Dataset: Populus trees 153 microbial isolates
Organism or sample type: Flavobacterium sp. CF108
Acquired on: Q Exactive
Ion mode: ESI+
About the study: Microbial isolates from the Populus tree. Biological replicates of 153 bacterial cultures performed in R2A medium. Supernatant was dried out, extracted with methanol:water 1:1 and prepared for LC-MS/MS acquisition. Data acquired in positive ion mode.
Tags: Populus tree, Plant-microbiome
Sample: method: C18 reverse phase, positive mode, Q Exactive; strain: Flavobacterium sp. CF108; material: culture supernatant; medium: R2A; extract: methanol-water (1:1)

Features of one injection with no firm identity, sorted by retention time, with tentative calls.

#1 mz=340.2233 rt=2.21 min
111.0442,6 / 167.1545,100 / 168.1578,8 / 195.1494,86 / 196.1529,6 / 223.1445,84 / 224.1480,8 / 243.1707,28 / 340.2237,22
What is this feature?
Best ion formula, uncertain: C17H30N3O4+. Confidence 0.78.
Peaks:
111.0442 C6H7O2+
167.1545 C10H19N2+
195.1494 C11H19N2O+
223.1445 C12H19N2O2+
243.1707 C12H23N2O3+ (C5H7NO lost)
340.2237 precursor

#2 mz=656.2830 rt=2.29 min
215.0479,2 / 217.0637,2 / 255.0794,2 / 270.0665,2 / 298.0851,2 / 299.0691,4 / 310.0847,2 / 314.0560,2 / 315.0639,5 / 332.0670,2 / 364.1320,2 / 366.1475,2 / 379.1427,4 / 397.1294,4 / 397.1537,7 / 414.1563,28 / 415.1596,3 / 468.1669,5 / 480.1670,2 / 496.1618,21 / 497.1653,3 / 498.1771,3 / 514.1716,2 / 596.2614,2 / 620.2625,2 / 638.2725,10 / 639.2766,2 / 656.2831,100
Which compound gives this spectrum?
Losses from the precursor: H2O to 638.2725.

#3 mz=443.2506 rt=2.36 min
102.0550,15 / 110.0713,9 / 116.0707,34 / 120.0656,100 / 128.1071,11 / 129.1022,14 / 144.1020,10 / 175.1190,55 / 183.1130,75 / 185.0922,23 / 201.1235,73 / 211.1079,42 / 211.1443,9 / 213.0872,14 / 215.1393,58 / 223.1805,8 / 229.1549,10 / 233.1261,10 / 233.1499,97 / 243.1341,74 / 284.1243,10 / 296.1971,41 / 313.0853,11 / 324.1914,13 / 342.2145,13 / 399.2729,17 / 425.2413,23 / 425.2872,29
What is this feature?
Best ion formula, uncertain: C20H35N4O7+. Confidence 0.79.
Peaks:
102.0550 C4H8NO2+
110.0713 C5H8N3+
116.0707 C5H10NO2+
120.0656 C4H10NO3+
128.1071 C7H14NO+
129.1022 C6H13N2O+
144.1020 C7H14NO2+
175.1190 C6H15N4O2+
183.1130 C9H15N2O2+
185.0922 C8H13N2O3+
201.1235 C9H17N2O3+
211.1079 C10H15N2O3+
211.1443 C11H19N2O2+
213.0872 C9H13N2O4+
215.1393 C10H19N2O3+
223.1805 C13H23N2O+
229.1549 C11H21N2O3+
233.1499 C10H21N2O4+
243.1341 C11H19N2O4+
284.1243 C12H18N3O5+
296.1971 C15H26N3O3+
324.1914 C16H26N3O4+
342.2145 C17H30N2O5+•
425.2413 C20H33N4O6+ (H2O lost)
